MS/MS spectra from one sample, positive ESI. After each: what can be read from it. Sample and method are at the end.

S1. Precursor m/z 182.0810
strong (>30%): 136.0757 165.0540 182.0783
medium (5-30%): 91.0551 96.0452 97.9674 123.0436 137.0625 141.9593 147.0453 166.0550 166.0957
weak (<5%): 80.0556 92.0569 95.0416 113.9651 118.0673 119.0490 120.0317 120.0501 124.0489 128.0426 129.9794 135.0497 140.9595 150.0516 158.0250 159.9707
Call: Neutral losses: NH3 to 165.0540, CH2O2 to 136.0757. Tentative formulas, best first: C9H12NO3+ 0.90. The first would be C9H11NO3 as [M+H]+. Under C9H12NO3+: fragments: 165.0540 C9H9O3+, 136.0757 C8H10NO+, 123.0436 C7H7O2+, 96.0452 C5H6NO+, 91.0551 C7H7+. It comes off at 31 s.

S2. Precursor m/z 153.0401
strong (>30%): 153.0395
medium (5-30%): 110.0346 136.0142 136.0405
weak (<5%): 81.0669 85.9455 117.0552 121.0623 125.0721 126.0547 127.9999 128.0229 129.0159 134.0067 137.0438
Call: Likely formula C5H4N4O2 ([M+H]+, ion C5H5N4O2+). It comes off at 32 s.

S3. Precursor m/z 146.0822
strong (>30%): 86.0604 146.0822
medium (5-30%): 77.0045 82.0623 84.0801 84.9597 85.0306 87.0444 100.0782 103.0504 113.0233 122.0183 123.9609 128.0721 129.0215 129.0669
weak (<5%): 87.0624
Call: Likely formula C6H11NO3 ([M+H]+, ion C6H12NO3+). This scan alone may not settle the call. Estimated probability 0.88. It comes off at 33 s.
Candidates for C6H11NO3 [M+H]+, with the chance of each: 4-acetamidobutanoate, CC(=O)NCCCC(=O)O: 0.31; something else: 0.69
Annotated peaks: m/z 146.0822 C6H12NO3+ precursor; m/z 87.0444 C4H7O2+ (C2H5NO lost); m/z 86.0604 C4H8NO+ (C2H4O2 lost); m/z 84.0801 C5H10N+ (CH2O3 lost)

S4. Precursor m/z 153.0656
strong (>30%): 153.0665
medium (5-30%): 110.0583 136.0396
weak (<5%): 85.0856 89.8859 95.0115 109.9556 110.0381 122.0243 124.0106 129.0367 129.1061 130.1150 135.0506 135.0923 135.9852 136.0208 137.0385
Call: Likely formula C7H8N2O2 ([M+H]+, ion C7H9N2O2+). It comes off at 34 s.

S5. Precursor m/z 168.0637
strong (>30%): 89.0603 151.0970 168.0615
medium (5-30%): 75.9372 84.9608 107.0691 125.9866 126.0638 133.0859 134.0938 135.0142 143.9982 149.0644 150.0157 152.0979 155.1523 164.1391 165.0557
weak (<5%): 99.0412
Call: Ion formula C6H11NNaO3+; adduct and structure open. This ion alone may not settle the call. Much of the strong signal is not assigned to this ion. It comes off at 38 s.

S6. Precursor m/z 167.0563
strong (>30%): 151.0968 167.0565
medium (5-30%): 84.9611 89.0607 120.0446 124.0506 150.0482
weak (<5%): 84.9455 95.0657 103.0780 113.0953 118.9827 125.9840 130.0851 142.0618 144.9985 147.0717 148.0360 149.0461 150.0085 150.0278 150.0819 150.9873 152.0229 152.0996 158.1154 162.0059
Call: Likely formula C6H6N4O2 ([M+H]+, ion C6H7N4O2+). It comes off at 48 s.

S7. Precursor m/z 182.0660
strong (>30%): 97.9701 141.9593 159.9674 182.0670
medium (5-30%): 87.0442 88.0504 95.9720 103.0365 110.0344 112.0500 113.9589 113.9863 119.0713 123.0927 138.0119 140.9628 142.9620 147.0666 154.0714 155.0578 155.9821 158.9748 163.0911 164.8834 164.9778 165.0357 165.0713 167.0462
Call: Tentative composition C6H8N5O2+. This spectrum alone may not be enough to confirm it. Much of the strong signal is not assigned to this ion. It comes off at 51 s.

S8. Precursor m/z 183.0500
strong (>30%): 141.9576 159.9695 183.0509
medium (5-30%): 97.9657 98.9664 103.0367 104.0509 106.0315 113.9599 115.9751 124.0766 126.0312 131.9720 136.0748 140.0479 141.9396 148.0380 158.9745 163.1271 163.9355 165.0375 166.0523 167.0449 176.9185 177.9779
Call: Tentative composition C6H7N4O3+. This scan alone may not settle the call. Much of the strong signal is not assigned to this ion. It comes off at 51 s.

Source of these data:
Organism or sample type: Homo sapiens
MS platform: maXis impact HD
Extract: 90% ethanol-water
Material: stool (fecal swab)
Method: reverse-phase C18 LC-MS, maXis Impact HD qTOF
Title: American Gut Phase 1 - Metabolomics
